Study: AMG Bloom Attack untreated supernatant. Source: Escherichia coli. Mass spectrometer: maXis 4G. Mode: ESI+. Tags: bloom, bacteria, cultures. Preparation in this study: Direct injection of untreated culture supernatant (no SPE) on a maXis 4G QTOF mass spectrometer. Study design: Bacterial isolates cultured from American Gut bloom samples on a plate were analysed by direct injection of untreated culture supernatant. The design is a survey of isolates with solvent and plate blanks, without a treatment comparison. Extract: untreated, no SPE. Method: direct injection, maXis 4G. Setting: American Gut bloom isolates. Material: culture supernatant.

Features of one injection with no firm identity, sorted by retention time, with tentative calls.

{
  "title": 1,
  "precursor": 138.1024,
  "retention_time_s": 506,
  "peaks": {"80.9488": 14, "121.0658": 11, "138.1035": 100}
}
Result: Ion formula probably C7H12N3+. A better scan would help confirm this.

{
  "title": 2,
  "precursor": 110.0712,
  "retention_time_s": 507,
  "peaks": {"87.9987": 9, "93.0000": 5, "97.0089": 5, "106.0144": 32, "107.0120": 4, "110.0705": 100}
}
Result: Ion formula probably C5H8N3+.

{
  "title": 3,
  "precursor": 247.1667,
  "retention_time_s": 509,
  "peaks": {"80.9500": 5, "83.0611": 4, "90.9775": 3, "107.0598": [15, "C6H7N2+"], "107.9669": 5, "120.0802": [4, "C8H10N+"], "124.0864": [100, "C6H10N3+"], "125.0773": 6, "148.0863": [33, "C8H10N3+ (C4H9N3 lost)"], "156.9427": 6, "159.1671": 3, "164.9611": 5, "166.1161": 6, "173.0583": 4, "203.1004": 7, "206.1407": [6, "C10H16N5+ (C2H3N lost)"], "206.1663": 4, "210.1042": 4}
}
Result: Ion formula probably C12H19N6+.

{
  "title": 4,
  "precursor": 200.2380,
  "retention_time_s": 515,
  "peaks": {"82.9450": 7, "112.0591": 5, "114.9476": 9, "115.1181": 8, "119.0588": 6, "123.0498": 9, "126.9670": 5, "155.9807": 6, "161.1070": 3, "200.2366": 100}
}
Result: Ion formula probably C13H30N+.

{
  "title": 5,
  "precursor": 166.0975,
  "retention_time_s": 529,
  "peaks": {"80.9450": 4, "83.0640": 6, "84.0449": [7, "C4H6NO+ (C4H6N2 lost)"], "97.0756": 2, "107.0589": 4, "108.0592": 2, "117.9772": 2, "120.0816": 16, "121.0607": 2, "123.0944": 3, "124.0875": [80, "C6H10N3+ (C2H2O lost)"], "125.0883": 12, "126.1215": 3, "138.0658": 2, "148.0871": [4, "C8H10N3+ (H2O lost)"], "149.0634": 2, "149.0955": 2, "166.0983": [100, "C8H12N3O+ (precursor)"]}
}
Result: C8H12N3O+; most likely C8H11N3O as [M+H]+. No structure assigned. A better scan would help confirm this.

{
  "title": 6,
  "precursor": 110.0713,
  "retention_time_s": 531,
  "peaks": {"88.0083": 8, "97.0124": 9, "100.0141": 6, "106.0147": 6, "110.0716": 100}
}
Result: C5H8N3+; most likely C5H7N3 as [M+H]+. No structure assigned.

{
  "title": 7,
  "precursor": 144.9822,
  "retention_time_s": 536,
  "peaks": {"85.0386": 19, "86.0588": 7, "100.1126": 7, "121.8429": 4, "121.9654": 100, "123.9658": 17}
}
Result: Reads as inorganic or metal-containing ion.

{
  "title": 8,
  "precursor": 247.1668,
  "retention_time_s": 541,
  "peaks": {"107.9655": 4, "110.0679": 6, "124.0857": [100, "C6H10N3+"], "134.0707": [8, "C7H8N3+"], "148.0840": 11, "162.9019": 8, "165.1204": 7, "171.0772": 5, "182.0975": 6, "191.0726": 5, "205.1383": 4, "206.1304": 5, "207.1485": 5, "219.0293": 4, "247.1684": [7, "C12H19N6+ (precursor)"]}
}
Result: Ion formula probably C12H19N6+. A better scan would help confirm this.

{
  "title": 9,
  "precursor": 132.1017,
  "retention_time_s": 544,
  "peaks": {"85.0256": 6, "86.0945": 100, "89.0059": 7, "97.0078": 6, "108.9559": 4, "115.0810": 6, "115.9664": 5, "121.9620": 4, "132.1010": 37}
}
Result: Ion formula C6H14NO2+; adduct and structure open. A better scan would help confirm this.

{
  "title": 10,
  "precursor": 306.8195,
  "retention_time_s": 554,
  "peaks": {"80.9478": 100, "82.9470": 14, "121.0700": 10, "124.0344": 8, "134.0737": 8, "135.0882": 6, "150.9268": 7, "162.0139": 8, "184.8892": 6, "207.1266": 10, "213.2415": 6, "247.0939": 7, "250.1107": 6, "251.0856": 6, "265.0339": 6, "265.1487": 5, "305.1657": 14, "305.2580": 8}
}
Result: Reads as inorganic or metal-containing ion. A better scan would help confirm this.

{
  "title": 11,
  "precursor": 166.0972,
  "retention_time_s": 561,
  "peaks": {"80.9481": 10, "81.0422": 5, "83.0617": 2, "84.0412": 5, "84.0627": 2, "103.0559": 3, "105.0278": 2, "107.0612": [5, "C6H7N2+ (C2H5NO lost)"], "120.0822": 16, "123.0759": 2, "123.0909": 2, "124.0470": 3, "124.0867": [100, "C6H10N3+ (C2H2O lost)"], "124.1128": 3, "125.0759": 12, "126.0678": 3, "132.0800": 3, "137.0720": 2, "148.0853": 3, "149.0619": 2, "149.0946": 5, "166.0978": [97, "C8H12N3O+ (precursor)"]}
}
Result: C8H12N3O+; most likely C8H11N3O as [M+H]+. No structure assigned. A better scan would help confirm this.

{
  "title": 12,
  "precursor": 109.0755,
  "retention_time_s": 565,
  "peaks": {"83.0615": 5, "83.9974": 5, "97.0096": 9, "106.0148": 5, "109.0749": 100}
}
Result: Ion formula probably C6H9N2+. A better scan would help confirm this.

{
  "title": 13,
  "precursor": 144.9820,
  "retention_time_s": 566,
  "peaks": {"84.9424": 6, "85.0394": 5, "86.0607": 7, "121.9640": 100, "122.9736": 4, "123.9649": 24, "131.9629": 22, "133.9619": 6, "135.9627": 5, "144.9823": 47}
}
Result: Reads as inorganic or metal-containing ion.

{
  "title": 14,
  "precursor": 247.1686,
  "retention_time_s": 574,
  "peaks": {"75.9373": 4, "80.9489": 4, "83.0603": [7, "C4H7N2+"], "107.0736": 8, "124.0863": [100, "C6H10N3+"], "125.0464": 7, "125.0914": 8, "133.9752": 3, "146.9917": 6, "148.0653": 10, "148.0848": 5, "151.1106": 5, "161.0830": 5, "175.1066": 9, "180.9775": 4, "181.9790": 8, "188.1263": 8, "189.0395": 4, "189.1145": 10, "206.1331": 6, "207.1186": 5, "231.8852": 5}
}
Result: Ion formula probably C12H19N6+. A better scan would help confirm this.

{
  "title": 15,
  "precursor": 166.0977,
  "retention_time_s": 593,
  "peaks": {"80.9461": 3, "81.0432": 6, "83.0607": 3, "84.0450": [4, "C4H6NO+ (C4H6N2 lost)"], "107.0600": 3, "108.0789": 3, "109.0621": 3, "109.0769": 3, "110.0793": 3, "120.0808": 45, "121.0842": 4, "123.0930": 7, "124.0024": 2, "124.0345": 2, "124.0872": [100, "C6H10N3+ (C2H2O lost)"], "124.1407": 3, "125.0873": 17, "131.0503": 5, "147.0907": 3, "148.0802": 4, "149.1084": 3, "150.1034": 3, "166.0979": [96, "C8H12N3O+ (precursor)"]}
}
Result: C8H12N3O+; most likely C8H11N3O as [M+H]+. No structure assigned. A better scan would help confirm this.
